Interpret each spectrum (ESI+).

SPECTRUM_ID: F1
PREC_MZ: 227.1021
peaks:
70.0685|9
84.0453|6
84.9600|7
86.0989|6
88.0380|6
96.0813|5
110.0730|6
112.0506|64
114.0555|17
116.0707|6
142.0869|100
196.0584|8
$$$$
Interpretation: Fragments with one fitting formula: 142.0869 C7H12NO2+, 116.0707 C5H10NO2+, 114.0555 C5H8NO2+, 96.0813 C6H10N+. Observed at 0.4 min.

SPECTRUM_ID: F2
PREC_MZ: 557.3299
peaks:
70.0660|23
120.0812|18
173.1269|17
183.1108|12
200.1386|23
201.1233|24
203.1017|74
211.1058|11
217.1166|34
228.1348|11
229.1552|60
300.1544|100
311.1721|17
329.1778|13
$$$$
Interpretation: Ion formula probably C25H45N6O8+. Observed at 3.6 min.
Annotated peaks: m/z 70.0660 C4H8N+; m/z 120.0812 C8H10N+; m/z 183.1108 C7H13N5O+•; m/z 200.1386 C9H18N3O2+; m/z 201.1233 C9H17N2O3+; m/z 228.1348 C10H18N3O3+; m/z 229.1552 C11H21N2O3+; m/z 300.1544 C11H20N6O4+•; m/z 311.1721 C14H23N4O4+; m/z 329.1778 C9H25N6O7+

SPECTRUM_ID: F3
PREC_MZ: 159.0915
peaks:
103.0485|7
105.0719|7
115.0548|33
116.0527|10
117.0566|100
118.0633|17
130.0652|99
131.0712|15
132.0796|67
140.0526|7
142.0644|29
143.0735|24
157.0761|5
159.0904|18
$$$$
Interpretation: Ion formula probably C10H11N2+. May be an in-source fragment. Observed at 2.9 min.
Annotated peaks: m/z 115.0548 C9H7+ (CH4N2 lost); m/z 117.0566 C8H7N+•; m/z 130.0652 C9H8N+ (CH3N lost); m/z 142.0644 C10H8N+ (NH3 lost); m/z 143.0735 C10H9N+•; m/z 159.0904 C10H11N2+ precursor

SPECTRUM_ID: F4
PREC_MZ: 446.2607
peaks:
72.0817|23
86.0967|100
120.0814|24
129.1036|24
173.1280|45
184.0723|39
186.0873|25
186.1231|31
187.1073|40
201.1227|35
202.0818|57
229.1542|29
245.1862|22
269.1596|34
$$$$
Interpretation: Fragments with one fitting formula: 120.0814 C8H10N+, 86.0967 C5H12N+. Commonly read as 120.0814 (phenylalanine immonium), though other structures fit. Observed at 3.6 min.

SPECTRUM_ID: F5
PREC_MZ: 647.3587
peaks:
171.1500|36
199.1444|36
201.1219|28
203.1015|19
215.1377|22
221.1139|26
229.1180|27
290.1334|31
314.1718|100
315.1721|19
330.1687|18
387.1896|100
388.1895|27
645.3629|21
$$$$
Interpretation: Unknown. Observed at 3.5 min.

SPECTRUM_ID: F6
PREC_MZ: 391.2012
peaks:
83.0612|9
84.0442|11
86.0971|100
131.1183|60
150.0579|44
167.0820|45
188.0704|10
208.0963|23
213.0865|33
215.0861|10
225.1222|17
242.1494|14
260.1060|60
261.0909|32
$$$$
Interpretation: Tentatively Leu-Gln-Met, CSCCC(NC(=O)C(CCC(N)=O)NC(=O)C(N)CC(C)C)C(=O)O or a related isomer (C16H30N4O5S, [M+H]+). Likely class: Polypeptides. Observed at 3.4 min.
Annotated peaks: m/z 83.0612 C4H7N2+; m/z 84.0442 C4H6NO+; m/z 86.0971 C5H12N+; m/z 131.1183 C6H15N2O+; m/z 150.0579 C5H12NO2S+; m/z 167.0820 C8H11N2O2+; m/z 188.0704 C11H10NO2+; m/z 208.0963 C11H14NO3+; m/z 213.0865 C9H13N2O4+; m/z 215.0861 C9H15N2O2S+; m/z 242.1494 C11H20N3O3+; m/z 260.1060 C10H18N3O3S+; m/z 261.0909 C10H17N2O4S+
Possible structures for C16H30N4O5S [M+H]+ (probability): Leu-Gln-Met, CSCCC(NC(=O)C(CCC(N)=O)NC(=O)C(N)CC(C)C)C(=O)O: 0.18; Ile-Gln-Met, CCC(C)C(N)C(=O)NC(CCC(N)=O)C(=O)NC(CCSC)C(=O)O: 0.05; none of these: 0.77

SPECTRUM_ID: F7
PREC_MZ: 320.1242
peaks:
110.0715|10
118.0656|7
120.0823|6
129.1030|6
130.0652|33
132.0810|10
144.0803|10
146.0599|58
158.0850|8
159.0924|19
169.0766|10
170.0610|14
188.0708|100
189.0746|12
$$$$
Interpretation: Tentatively aspartyltryptophan, NC(CC(=O)O)C(=O)NC(Cc1c[nH]c2ccccc12)C(=O)O or a related isomer (C15H17N3O5, [M+H]+). Likely class: Carboxylic acids and derivatives. Observed at 3.3 min.
Annotated peaks: m/z 110.0715 C5H8N3+; m/z 118.0656 C8H8N+; m/z 129.1030 C6H13N2O+; m/z 130.0652 C9H8N+; m/z 132.0810 C9H10N+; m/z 144.0803 C10H10N+; m/z 146.0599 C9H8NO+; m/z 159.0924 C10H11N2+; m/z 169.0766 C11H9N2+; m/z 170.0610 C11H8NO+; m/z 188.0708 C11H10NO2+
Possible structures for C15H17N3O5 [M+H]+ (probability): aspartyltryptophan, NC(CC(=O)O)C(=O)NC(Cc1c[nH]c2ccccc12)C(=O)O: 0.60; NC(CC(=O)NC(Cc1c[nH]c2ccccc12)C(=O)O)C(=O)O: 0.04; none of these: 0.36

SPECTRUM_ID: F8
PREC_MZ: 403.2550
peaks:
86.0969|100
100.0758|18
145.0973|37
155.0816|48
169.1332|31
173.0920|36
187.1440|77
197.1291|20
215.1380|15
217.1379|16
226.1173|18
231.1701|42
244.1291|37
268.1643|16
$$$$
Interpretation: Likely formula C18H34N4O6 ([M+H]+, ion C18H35N4O6+). This scan alone may not settle the call. Observed at 3.4 min.
Annotated peaks: m/z 86.0969 C5H12N+; m/z 100.0758 C5H10NO+; m/z 145.0973 C6H13N2O2+; m/z 155.0816 C7H11N2O2+; m/z 169.1332 C9H17N2O+; m/z 173.0920 C7H13N2O3+; m/z 187.1440 C9H19N2O2+; m/z 197.1291 C10H17N2O2+; m/z 231.1701 C11H23N2O3+; m/z 244.1291 C10H18N3O4+

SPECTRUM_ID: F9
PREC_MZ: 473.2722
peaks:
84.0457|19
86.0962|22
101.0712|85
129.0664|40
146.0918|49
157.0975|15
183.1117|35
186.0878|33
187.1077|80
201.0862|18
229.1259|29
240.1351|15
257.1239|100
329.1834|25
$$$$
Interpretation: Formula candidates: C20H37N6O7+ (89% of fragment height). Fragments with one fitting formula: 157.0975 C7H13N2O2+, 129.0664 C5H9N2O2+, 101.0712 C4H9N2O+, 86.0962 C5H12N+. Commonly read as 86.0962 (leucine or isoleucine immonium), though other structures fit. Observed at 3.1 min.

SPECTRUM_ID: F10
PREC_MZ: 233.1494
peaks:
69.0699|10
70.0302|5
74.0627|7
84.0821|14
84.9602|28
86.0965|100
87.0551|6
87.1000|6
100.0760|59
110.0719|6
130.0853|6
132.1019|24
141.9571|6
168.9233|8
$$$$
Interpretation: Composition C10H21N2O4+; not identified further. Likely class: Carboxylic acids and derivatives. This scan alone may not settle the call. Observed at 0.6 min.
Annotated peaks: m/z 69.0699 C5H9+; m/z 86.0965 C5H12N+; m/z 87.0551 C3H7N2O+; m/z 100.0760 C5H10NO+; m/z 132.1019 C6H14NO2+

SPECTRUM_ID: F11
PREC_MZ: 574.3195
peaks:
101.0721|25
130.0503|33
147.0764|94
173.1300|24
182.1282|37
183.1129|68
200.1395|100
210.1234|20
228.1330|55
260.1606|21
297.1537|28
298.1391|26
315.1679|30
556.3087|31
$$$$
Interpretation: Ion formula probably C24H44N7O9+. Observed at 3.3 min.
Annotated peaks: m/z 130.0503 C5H8NO3+; m/z 147.0764 C5H11N2O3+; m/z 182.1282 C9H16N3O+; m/z 183.1129 C9H15N2O2+; m/z 200.1395 C9H18N3O2+; m/z 210.1234 C10H16N3O2+; m/z 228.1330 C8H16N6O2+•; m/z 260.1606 C11H22N3O4+; m/z 315.1679 C15H25NO6+•; m/z 556.3087 C24H42N7O8+ (H2O lost)

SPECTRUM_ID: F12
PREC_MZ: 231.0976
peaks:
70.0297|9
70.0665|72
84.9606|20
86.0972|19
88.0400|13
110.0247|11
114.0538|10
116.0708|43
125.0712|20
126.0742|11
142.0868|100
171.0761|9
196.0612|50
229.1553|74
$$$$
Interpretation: Tentatively Aspartyl-proline, NC(CC(=O)O)C(=O)N1CCCC1C(=O)O or a related isomer (C9H14N2O5, [M+H]+). Likely class: Carboxylic acids and derivatives. Observed at 0.4 min.
Annotated peaks: m/z 70.0297 C3H4NO+; m/z 86.0972 C5H12N+; m/z 88.0400 C3H6NO2+; m/z 110.0247 C5H4NO2+; m/z 116.0708 C5H10NO2+; m/z 125.0712 C6H9N2O+; m/z 142.0868 C7H12NO2+ (C2H3NO3 lost); m/z 171.0761 C7H11N2O3+ (C2H4O2 lost); m/z 196.0612 C9H10NO4+ (H2O + NH3 lost)
Possible structures for C9H14N2O5 [M+H]+ (probability): Aspartyl-proline, NC(CC(=O)O)C(=O)N1CCCC1C(=O)O: 0.63; none of these: 0.37

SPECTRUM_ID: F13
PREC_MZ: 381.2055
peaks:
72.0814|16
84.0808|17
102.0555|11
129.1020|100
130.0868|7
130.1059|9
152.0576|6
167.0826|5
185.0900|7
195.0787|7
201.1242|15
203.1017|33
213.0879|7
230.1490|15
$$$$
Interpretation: Fragments with one fitting formula: 130.0868 C6H12NO2+, 129.1020 C6H13N2O+, 102.0555 C4H8NO2+, 84.0808 C5H10N+, 72.0814 C4H10N+. Commonly read as 84.0808 (lysine or pipecolate immonium), though other structures fit. Observed at 2.9 min.

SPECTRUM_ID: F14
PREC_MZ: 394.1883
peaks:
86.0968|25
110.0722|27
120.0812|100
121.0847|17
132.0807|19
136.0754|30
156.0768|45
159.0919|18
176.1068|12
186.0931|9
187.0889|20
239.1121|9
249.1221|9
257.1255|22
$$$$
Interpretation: Fragments with one fitting formula: 159.0919 C10H11N2+, 156.0768 C6H10N3O2+, 136.0754 C8H10NO+, 132.0807 C9H10N+, 120.0812 C8H10N+, 86.0968 C5H12N+. Commonly read as 159.0919 (tryptophan immonium), 136.0754 (tyrosine immonium), 120.0812 (phenylalanine immonium), though other structures fit. Observed at 3.6 min.

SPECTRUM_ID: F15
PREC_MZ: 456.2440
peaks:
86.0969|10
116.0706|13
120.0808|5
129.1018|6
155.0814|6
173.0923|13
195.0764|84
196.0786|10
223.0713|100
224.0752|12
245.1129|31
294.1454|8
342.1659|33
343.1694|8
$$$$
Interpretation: Ion formula probably C20H34N5O7+. This ion alone may not settle the call. Observed at 3.2 min.
Annotated peaks: m/z 86.0969 C5H12N+; m/z 116.0706 C5H10NO2+; m/z 120.0808 C8H10N+; m/z 129.1018 C6H13N2O+; m/z 155.0814 C7H11N2O2+; m/z 173.0923 C7H13N2O3+; m/z 195.0764 C9H11N2O3+; m/z 223.0713 C10H11N2O4+; m/z 245.1129 C10H17N2O5+; m/z 294.1454 C14H20N3O4+; m/z 342.1659 C15H24N3O6+

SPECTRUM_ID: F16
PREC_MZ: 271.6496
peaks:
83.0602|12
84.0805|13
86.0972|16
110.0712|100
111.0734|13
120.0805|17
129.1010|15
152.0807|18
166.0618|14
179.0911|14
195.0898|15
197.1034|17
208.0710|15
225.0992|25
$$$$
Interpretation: Unassigned. Observed at 2.9 min.

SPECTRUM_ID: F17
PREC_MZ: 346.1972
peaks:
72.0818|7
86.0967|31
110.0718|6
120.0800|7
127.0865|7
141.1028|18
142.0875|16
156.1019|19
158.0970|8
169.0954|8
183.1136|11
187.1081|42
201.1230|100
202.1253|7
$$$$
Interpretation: Likely formula C15H27N3O6 ([M+H]+, ion C15H28N3O6+). Observed at 3.4 min.
Annotated peaks: m/z 72.0818 C4H10N+; m/z 86.0967 C5H12N+; m/z 110.0718 C5H8N3+; m/z 120.0800 C8H10N+; m/z 127.0865 C6H11N2O+; m/z 141.1028 C7H13N2O+; m/z 156.1019 C8H14NO2+; m/z 158.0970 C11H12N+; m/z 183.1136 C9H15N2O2+; m/z 187.1081 C8H15N2O3+; m/z 201.1230 C9H17N2O3+
Possible structures for C15H27N3O6 [M+H]+ (probability): Asp-Ile-Val, CCC(C)C(NC(=O)C(N)CC(=O)O)C(=O)NC(C(=O)O)C(C)C: 0.15; Asp-Leu-Val, CC(C)CC(NC(=O)C(N)CC(=O)O)C(=O)NC(C(=O)O)C(C)C: 0.12; none of these: 0.73

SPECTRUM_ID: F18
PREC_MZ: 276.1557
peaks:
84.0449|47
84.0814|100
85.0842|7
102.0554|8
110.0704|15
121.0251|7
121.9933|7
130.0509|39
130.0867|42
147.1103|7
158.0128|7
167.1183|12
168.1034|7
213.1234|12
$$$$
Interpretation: Likely NC(CCCCNC(=O)CCC(N)C(=O)O)C(=O)O or a close isomer (C11H21N3O5, [M+H]+). Likely class: Carboxylic acids and derivatives. Observed at 0.3 min.
Annotated peaks: m/z 84.0449 C4H6NO+; m/z 84.0814 C5H10N+; m/z 102.0554 C4H8NO2+; m/z 110.0704 C5H8N3+; m/z 121.0251 C2H5N2O4+; m/z 130.0509 C5H8NO3+; m/z 130.0867 C6H12NO2+; m/z 167.1183 C9H15N2O+; m/z 213.1234 C10H17N2O3+ (CH5NO2 lost)
Possible structures for C11H21N3O5 [M+H]+ (probability): NC(CCCCNC(=O)CCC(N)C(=O)O)C(=O)O: 0.34; gamma-Glutamyllysine, NCCCCC(NC(=O)CCC(N)C(=O)O)C(=O)O: 0.20; none of these: 0.46

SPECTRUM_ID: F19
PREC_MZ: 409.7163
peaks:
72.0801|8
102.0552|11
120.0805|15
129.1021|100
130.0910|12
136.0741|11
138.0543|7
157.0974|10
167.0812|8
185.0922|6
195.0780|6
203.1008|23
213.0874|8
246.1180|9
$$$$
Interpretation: Fragments with one fitting formula: 157.0974 C7H13N2O2+, 129.1021 C6H13N2O+, 120.0805 C8H10N+, 102.0552 C4H8NO2+. Observed at 2.9 min.

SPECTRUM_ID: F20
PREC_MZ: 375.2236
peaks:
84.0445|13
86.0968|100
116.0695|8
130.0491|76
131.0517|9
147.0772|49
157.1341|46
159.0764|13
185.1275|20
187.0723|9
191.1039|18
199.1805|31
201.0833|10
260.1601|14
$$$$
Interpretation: Fragments with one fitting formula: 159.0764 C6H11N2O3+, 157.1341 C8H17N2O+, 86.0968 C5H12N+, 84.0445 C4H6NO+. Commonly read as 86.0968 (leucine or isoleucine immonium), though other structures fit. Observed at 3.1 min.

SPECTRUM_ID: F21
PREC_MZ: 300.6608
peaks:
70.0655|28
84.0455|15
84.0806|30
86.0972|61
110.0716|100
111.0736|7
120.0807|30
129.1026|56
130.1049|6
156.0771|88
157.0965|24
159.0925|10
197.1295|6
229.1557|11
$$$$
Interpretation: Fragments with one fitting formula: 84.0806 C5H10N+, 70.0655 C4H8N+. Commonly read as 84.0806 (lysine or pipecolate immonium), 70.0655 (proline immonium), though other structures fit. Observed at 3.4 min.

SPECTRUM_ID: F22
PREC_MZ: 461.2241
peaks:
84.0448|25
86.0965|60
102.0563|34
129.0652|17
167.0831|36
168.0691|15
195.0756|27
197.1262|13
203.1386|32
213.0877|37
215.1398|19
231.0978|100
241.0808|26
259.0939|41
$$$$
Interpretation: Ion formula probably C19H33N4O9+. Observed at 3.1 min.
Annotated peaks: m/z 84.0448 C4H6NO+; m/z 86.0965 C5H12N+; m/z 129.0652 C5H9N2O2+; m/z 168.0691 C11H8N2+•; m/z 203.1386 C9H19N2O3+; m/z 213.0877 C9H13N2O4+; m/z 215.1398 C10H19N2O3+; m/z 231.0978 C9H15N2O5+

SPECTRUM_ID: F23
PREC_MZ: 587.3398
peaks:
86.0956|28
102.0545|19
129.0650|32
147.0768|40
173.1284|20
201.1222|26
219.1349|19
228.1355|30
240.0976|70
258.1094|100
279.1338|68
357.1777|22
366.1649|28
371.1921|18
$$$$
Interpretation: Ion formula probably C26H47N6O9+. Observed at 3.7 min.
Annotated peaks: m/z 86.0956 C5H12N+; m/z 102.0545 C4H8NO2+; m/z 147.0768 C5H11N2O3+; m/z 173.1284 C8H17N2O2+; m/z 240.0976 C10H14N3O4+; m/z 258.1094 C10H16N3O5+; m/z 279.1338 C14H19N2O4+; m/z 357.1777 C15H25N4O6+; m/z 371.1921 C16H27N4O6+

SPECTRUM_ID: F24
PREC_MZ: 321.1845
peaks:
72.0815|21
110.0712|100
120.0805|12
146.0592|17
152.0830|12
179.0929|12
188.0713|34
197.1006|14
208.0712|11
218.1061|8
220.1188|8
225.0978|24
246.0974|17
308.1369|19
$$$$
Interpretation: Fragments with one fitting formula: 120.0805 C8H10N+, 110.0712 C5H8N3+. Commonly read as 110.0712 (histidine immonium), though other structures fit. Observed at 3.2 min.

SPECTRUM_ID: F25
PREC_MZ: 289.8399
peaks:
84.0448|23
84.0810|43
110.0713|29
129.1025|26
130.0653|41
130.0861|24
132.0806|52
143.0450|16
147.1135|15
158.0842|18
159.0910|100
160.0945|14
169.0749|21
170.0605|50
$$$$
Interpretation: Fragments with one fitting formula: 84.0810 C5H10N+, 84.0448 C4H6NO+. Commonly read as 84.0810 (lysine or pipecolate immonium), 84.0448 (glutamate or glutamine fragment), though other structures fit. Observed at 3.0 min.

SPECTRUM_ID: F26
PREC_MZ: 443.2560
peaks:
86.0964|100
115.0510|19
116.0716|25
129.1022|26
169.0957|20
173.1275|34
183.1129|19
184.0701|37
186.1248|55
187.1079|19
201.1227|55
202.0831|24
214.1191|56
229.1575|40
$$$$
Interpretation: Fragments with one fitting formula: 129.1022 C6H13N2O+, 86.0964 C5H12N+. Commonly read as 86.0964 (leucine or isoleucine immonium), though other structures fit. Observed at 3.6 min.

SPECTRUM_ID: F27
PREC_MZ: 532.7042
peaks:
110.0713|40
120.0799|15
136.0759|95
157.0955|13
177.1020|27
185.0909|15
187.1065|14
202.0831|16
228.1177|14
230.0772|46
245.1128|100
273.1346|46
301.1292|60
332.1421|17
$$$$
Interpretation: Fragments with one fitting formula: 136.0759 C8H10NO+, 110.0713 C5H8N3+. Commonly read as 136.0759 (tyrosine immonium), 110.0713 (histidine immonium), though other structures fit. Observed at 3.3 min.

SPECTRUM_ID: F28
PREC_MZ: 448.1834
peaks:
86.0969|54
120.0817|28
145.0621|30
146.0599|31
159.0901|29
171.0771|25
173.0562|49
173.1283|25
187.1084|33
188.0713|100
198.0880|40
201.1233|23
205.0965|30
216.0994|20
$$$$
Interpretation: Likely formula C20H25N5O7 ([M+H]+, ion C20H26N5O7+). Observed at 3.4 min.
Annotated peaks: m/z 86.0969 C5H12N+; m/z 120.0817 C8H10N+; m/z 146.0599 C9H8NO+; m/z 171.0771 C7H11N2O3+; m/z 173.0562 C6H9N2O4+; m/z 173.1283 C8H17N2O2+; m/z 187.1084 C8H15N2O3+; m/z 188.0713 C11H10NO2+; m/z 198.0880 C8H12N3O3+; m/z 201.1233 C9H17N2O3+; m/z 205.0965 C11H13N2O2+

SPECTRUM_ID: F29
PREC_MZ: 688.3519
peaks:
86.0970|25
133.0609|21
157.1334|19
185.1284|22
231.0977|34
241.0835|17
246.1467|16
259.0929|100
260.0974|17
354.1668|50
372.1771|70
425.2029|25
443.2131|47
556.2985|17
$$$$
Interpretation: Fragments with one fitting formula: 157.1334 C8H17N2O+, 86.0970 C5H12N+. Commonly read as 86.0970 (leucine or isoleucine immonium), though other structures fit. Observed at 3.6 min.

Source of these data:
Species: Acinonyx jubatus
Acquired on: maXis
Run details: material: feces; method: C18 positive ESI maXis; time: Pre-transition; health: healthy; treatment: diet change to new meat diet
Title: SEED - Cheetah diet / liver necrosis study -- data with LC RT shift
